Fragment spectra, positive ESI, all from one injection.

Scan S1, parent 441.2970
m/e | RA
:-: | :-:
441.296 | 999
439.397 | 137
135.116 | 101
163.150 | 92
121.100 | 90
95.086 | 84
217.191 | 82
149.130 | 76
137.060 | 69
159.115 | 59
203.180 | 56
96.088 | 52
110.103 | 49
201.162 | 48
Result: Tentative composition C26H42NaO4+. A better scan would help confirm this. Retention time: 12.0 min.

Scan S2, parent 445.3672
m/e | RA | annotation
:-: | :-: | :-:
445.365 | 999 | C29H49O3+ (precursor)
139.076 | 464 | 
307.298 | 279 | C21H39O+
165.054 | 215 | C9H9O3+
95.085 | 199 | C7H11+
135.117 | 188 | C10H15+
289.287 | 127 | C21H37+
193.082 | 110 | 
203.105 | 102 | C13H15O2+
83.086 | 96 | C6H11+
217.117 | 89 | 
427.354 | 89 | C29H47O2+
443.298 | 89 | 
81.068 | 87 | C6H9+
Result: Ion C29H49O3+, likely [M+H]+ of C29H48O3; structure open. Confidence 0.70. Retention time: 12.1 min.

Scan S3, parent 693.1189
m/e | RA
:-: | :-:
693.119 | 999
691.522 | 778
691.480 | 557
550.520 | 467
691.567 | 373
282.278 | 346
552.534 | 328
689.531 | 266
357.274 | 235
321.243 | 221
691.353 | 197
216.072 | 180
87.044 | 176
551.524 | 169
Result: By mass alone: 87.044 C4H7O2+. Retention time: 11.8 min.

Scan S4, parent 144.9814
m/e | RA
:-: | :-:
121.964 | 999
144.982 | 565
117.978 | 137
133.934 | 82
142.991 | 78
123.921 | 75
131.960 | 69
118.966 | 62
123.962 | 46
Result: Reads as inorganic or metal-containing ion. Confidence 0.80. Retention time: 12.0 min.

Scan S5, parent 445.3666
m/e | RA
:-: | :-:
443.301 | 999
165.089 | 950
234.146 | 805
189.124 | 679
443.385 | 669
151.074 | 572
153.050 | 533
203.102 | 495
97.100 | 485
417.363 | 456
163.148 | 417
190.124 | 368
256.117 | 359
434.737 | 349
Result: Tentative composition C29H49O3+. Retention time: 12.2 min.

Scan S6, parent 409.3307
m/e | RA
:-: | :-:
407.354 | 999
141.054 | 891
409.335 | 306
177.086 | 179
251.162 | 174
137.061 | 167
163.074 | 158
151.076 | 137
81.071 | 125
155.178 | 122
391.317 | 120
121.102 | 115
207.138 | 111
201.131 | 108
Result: By mass alone: 155.178 C11H23+, 151.076 C9H11O2+, 141.054 C7H9O3+. Retention time: 12.0 min.

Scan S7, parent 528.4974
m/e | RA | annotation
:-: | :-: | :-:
528.498 | 999 | C32H66NO4+ (precursor)
510.490 | 343 | 
511.491 | 127 | 
256.263 | 106 | C16H34NO+
492.478 | 100 | C32H62NO2+
270.280 | 79 | 
238.251 | 54 | C16H32N+
252.265 | 46 | C17H34N+
284.293 | 42 | C18H38NO+
493.480 | 39 | 
254.248 | 30 | C16H32NO+
240.235 | 28 | 
266.281 | 26 | C18H36N+
226.253 | 20 | C15H32N+
Result: The ion is C32H66NO4+. Likely class: Sphingolipids. Confidence 0.99. Retention time: 12.2 min.

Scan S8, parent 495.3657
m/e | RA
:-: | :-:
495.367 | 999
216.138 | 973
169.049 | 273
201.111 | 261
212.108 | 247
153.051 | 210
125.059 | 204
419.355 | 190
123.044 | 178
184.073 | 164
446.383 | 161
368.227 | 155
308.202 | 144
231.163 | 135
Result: By mass alone: 123.044 C7H7O2+. Retention time: 12.1 min.

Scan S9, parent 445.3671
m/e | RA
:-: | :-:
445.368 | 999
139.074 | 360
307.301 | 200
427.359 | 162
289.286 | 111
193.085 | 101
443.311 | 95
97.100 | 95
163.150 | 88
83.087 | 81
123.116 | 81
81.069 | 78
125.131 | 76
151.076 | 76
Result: The ion is C29H49O3+. Retention time: 12.1 min.

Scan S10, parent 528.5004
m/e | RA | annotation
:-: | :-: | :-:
528.497 | 999 | C32H66NO4+ (precursor)
510.487 | 743 | C32H64NO3+
256.261 | 281 | C16H34NO+
511.495 | 186 | 
270.277 | 175 | C17H36NO+
492.471 | 162 | 
493.480 | 146 | 
254.250 | 83 | 
238.248 | 75 | 
257.266 | 75 | 
252.271 | 70 | 
226.253 | 69 | C15H32N+
266.281 | 69 | C18H36N+
177.056 | 66 | 
Result: Ion C32H66NO4+, likely [M+H]+ of C32H65NO4; structure open. Likely class: Sphingolipids. Confidence 0.93. Retention time: 12.2 min.

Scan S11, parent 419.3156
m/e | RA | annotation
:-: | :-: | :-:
149.022 | 999 | C8H5O3+
85.101 | 885 | C6H13+
127.146 | 217 | 
150.014 | 165 | 
293.175 | 152 | 
399.178 | 136 | 
105.063 | 130 | 
121.031 | 130 | 
137.130 | 120 | 
173.128 | 114 | 
167.034 | 110 | C8H7O4+
95.088 | 97 | 
233.226 | 94 | C17H29+
128.148 | 91 | 
Result: Tentative composition C26H43O4+. Likely class: Benzene and substituted derivatives. Confidence 0.90. Retention time: 12.0 min.

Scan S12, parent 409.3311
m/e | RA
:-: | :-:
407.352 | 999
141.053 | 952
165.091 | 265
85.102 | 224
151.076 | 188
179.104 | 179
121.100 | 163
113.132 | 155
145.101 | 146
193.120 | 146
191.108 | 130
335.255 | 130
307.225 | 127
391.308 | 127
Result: By mass alone: 165.091 C10H13O2+, 145.101 C11H13+, 121.100 C9H13+, 113.132 C8H17+. Retention time: 12.0 min.

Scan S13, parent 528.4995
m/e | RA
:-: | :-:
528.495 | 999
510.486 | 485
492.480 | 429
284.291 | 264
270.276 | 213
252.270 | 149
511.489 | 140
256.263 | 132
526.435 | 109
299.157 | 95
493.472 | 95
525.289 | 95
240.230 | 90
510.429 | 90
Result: Tentative composition C32H66NO4+. Retention time: 12.1 min.

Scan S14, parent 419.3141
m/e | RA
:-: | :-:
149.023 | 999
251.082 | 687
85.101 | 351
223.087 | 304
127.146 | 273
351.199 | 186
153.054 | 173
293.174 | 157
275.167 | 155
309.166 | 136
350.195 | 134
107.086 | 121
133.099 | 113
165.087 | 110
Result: The ion is C26H43O4+. Retention time: 12.0 min.

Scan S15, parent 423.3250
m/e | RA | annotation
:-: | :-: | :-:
165.090 | 999 | C10H13O2+
423.325 | 376 | C29H43O2+ (precursor)
421.366 | 313 | 
135.116 | 215 | C10H15+
231.137 | 215 | C15H19O2+
81.069 | 204 | C6H9+
205.121 | 201 | C13H17O2+
137.129 | 199 | 
95.087 | 196 | 
350.205 | 175 | 
203.103 | 167 | 
149.132 | 154 | C11H17+
246.163 | 146 | 
177.161 | 140 | 
Result: Tentative composition C29H43O2+. Likely class: Prenol lipids. Confidence 0.87. Retention time: 12.0 min.
Ranked candidates: 30% Vatiquinone, CC(C)=CCCC(C)=CCCC(C)=CCCC(C)(O)CCC1=C(C)C(=O)C(C)=C(C)C1=O as [M+H-H2O]+; 10% CC(C)=CCCC(C)=CC=CC(C)=CCCC1(C)CCc2c(C)c(O)c(C)c(C)c2O1 as [M+H]+; 60% something else

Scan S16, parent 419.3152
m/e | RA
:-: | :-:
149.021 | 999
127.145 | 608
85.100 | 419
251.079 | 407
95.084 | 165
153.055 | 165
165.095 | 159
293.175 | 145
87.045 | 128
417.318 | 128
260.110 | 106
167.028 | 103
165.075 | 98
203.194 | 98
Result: The ion is C26H43O4+. Retention time: 12.0 min.

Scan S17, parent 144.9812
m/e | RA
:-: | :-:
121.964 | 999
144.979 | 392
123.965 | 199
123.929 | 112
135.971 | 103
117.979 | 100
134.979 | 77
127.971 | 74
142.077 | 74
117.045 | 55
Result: Reads as inorganic or metal-containing ion. Confidence 0.80. Retention time: 12.0 min.

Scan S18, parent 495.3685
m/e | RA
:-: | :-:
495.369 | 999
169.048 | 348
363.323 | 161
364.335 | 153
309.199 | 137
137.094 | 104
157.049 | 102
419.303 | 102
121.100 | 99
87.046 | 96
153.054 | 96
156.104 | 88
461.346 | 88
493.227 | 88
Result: By mass alone: 121.100 C9H13+. Retention time: 12.0 min.

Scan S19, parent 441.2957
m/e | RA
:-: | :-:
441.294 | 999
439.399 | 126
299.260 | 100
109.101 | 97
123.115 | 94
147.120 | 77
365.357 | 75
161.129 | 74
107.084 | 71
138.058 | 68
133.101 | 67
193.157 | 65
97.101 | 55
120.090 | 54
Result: Tentative composition C26H42NaO4+. A better scan would help confirm this. Retention time: 12.0 min.

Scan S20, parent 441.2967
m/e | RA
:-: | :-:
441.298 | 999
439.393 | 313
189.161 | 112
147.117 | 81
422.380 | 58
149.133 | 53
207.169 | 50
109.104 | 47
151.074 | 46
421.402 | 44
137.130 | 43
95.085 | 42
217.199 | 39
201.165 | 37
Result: Tentative composition C26H42NaO4+. A better scan would help confirm this. Retention time: 12.0 min.

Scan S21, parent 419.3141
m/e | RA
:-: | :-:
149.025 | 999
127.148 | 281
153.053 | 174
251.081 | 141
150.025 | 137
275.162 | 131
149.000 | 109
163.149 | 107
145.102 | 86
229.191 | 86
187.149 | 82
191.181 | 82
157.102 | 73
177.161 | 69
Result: Ion C26H43O4+, likely [M+H]+ of C26H42O4; structure open. Much of the strong signal is not assigned to this ion. Retention time: 12.1 min.

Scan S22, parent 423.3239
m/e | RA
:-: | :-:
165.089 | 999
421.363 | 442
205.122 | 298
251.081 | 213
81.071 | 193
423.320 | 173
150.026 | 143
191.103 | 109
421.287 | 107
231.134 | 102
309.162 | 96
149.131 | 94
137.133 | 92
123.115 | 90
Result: Tentative composition C29H43O2+. Retention time: 12.0 min.

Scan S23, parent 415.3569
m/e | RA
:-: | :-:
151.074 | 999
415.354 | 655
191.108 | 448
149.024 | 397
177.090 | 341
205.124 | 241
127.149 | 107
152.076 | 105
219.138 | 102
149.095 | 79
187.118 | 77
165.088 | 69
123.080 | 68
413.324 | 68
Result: Tentative composition C28H47O2+. Retention time: 12.1 min.

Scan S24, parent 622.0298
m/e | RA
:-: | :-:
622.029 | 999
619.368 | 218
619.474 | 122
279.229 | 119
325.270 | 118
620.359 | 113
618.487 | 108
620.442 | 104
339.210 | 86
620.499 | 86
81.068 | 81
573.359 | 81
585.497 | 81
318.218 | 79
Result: Unassigned. Retention time: 11.9 min.

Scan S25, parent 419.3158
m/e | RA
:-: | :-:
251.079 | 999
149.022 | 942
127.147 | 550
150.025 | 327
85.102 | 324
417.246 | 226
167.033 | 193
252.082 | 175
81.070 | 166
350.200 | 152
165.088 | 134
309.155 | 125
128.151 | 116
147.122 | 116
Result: Ion C26H43O4+, likely [M+H]+ of C26H42O4; structure open. Much of the strong signal is not assigned to this ion. Retention time: 12.0 min.

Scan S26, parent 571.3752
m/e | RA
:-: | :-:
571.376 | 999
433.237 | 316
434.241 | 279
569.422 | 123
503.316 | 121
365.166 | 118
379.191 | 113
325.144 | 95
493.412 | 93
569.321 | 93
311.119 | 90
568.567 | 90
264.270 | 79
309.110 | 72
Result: Unassigned. Retention time: 11.9 min.

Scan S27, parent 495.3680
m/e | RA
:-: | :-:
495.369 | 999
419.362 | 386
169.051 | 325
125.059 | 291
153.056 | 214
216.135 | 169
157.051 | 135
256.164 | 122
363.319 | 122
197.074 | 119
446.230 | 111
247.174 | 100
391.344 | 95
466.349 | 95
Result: By mass alone: 125.059 C7H9O2+. Retention time: 12.0 min.

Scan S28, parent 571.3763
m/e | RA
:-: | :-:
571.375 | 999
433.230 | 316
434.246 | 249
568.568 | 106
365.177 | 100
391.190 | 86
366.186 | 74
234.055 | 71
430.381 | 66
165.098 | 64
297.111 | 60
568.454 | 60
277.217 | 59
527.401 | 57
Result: Not annotated. Retention time: 11.9 min.

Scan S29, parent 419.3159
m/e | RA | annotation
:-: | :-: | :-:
149.022 | 999 | C8H5O3+
251.081 | 428 | 
127.146 | 230 | 
85.100 | 213 | C6H13+
147.117 | 150 | C11H15+
419.311 | 145 | C26H43O4+ (precursor)
153.056 | 108 | 
135.124 | 95 | 
298.255 | 93 | 
109.041 | 90 | 
167.033 | 80 | C8H7O4+
383.786 | 80 | 
293.193 | 78 | 
121.098 | 73 | 
Result: Tentative composition C26H43O4+. Likely class: Benzene and substituted derivatives. Confidence 0.87. Retention time: 12.1 min.
Ranked candidates for C26H42O4 [M+H]+: 10% Diisononyl phthalate, CC(C)CCCCCCOC(=O)c1ccccc1C(=O)OCCCCCCC(C)C; 4% Octyl decyl phthalate, CCCCCCCCCCOC(=O)c1ccccc1C(=O)OCCCCCCCC; 3% bis(4,5-dimethylheptyl) benzene-1,2-dicarboxylate, CCC(C)C(C)CCCOC(=O)c1ccccc1C(=O)OCCCC(C)C(C)CC; 83% something else

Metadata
Species: Mus musculus
Acquired on: Bruker impact HD (Q-TOF)
Preparation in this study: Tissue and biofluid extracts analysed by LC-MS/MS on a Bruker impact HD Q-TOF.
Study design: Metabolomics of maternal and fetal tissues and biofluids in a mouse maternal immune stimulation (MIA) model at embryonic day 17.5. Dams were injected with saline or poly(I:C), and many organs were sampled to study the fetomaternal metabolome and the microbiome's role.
Time: embryonic day 17.5
Treatment: poly(I:C) (maternal immune stimulation)
Material: feces
Study: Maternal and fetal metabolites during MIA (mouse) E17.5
